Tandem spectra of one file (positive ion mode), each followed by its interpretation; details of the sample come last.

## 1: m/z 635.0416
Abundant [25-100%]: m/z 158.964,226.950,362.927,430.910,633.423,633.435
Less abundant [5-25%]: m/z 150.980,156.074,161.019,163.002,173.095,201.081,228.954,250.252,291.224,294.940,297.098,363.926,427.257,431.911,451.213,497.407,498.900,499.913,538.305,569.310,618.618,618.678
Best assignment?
Likely inorganic or metal-containing ion. A better scan would help confirm this. Eluted at 11.7 min.

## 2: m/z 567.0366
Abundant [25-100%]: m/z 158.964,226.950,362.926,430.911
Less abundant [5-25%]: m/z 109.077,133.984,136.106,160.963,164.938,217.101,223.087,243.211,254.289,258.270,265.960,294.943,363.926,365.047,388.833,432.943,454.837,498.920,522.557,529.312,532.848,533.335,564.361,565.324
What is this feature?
Likely inorganic or metal-containing ion. A better scan would help confirm this. Eluted at 11.6 min.

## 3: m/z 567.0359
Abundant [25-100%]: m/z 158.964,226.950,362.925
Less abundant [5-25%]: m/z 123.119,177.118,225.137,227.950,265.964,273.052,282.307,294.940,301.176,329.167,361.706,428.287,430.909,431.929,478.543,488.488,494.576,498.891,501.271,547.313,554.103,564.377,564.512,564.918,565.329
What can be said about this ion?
Likely inorganic or metal-containing ion. A better scan would help confirm this. Eluted at 11.1 min.

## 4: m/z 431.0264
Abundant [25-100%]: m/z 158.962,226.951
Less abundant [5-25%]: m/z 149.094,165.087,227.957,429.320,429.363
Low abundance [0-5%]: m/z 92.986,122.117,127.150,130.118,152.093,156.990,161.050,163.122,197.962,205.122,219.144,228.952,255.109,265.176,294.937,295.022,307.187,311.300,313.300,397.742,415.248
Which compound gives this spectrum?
Likely inorganic or metal-containing ion. A better scan would help confirm this. Eluted at 11.8 min.

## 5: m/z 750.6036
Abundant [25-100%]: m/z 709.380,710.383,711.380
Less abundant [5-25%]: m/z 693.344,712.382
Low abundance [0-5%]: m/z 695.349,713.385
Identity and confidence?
Ion formula probably C41H82NO10+. What was isolated is the M+2 isotope of that ion. Eluted at 11.0 min.

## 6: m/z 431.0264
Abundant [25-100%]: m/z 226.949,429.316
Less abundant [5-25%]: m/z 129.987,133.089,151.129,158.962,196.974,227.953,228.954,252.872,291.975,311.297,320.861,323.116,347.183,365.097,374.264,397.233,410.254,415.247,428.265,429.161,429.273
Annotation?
Likely inorganic or metal-containing ion. A better scan would help confirm this. Eluted at 10.8 min.

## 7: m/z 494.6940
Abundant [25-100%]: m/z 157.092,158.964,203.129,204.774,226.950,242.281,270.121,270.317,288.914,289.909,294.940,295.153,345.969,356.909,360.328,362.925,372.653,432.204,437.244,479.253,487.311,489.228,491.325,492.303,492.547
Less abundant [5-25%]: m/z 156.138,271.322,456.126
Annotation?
Likely inorganic or metal-containing ion. A better scan would help confirm this. Eluted at 10.3 min.

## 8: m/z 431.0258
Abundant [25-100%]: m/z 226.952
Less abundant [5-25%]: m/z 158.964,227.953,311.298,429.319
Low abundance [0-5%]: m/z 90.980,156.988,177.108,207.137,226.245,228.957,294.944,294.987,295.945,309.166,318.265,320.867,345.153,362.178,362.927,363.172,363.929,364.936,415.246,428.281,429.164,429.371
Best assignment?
Likely inorganic or metal-containing ion. Eluted at 12.3 min.

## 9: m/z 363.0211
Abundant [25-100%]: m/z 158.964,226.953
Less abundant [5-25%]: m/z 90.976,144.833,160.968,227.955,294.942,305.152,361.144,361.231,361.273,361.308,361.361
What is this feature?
Likely inorganic or metal-containing ion. Eluted at 12.0 min.

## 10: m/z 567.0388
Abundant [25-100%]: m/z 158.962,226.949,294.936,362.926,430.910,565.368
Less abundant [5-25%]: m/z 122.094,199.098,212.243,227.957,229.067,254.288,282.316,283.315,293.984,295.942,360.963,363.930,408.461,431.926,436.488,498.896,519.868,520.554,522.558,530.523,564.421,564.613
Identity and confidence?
Likely inorganic or metal-containing ion. A better scan would help confirm this. Eluted at 12.2 min.

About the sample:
Sample origin: Cyanobacteria
Mass spectrometer: maXis
Preparation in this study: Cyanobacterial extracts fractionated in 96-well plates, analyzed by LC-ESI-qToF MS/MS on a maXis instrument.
Method: LC-ESI-qToF MS/MS, maXis
Study: Cyanobacteria
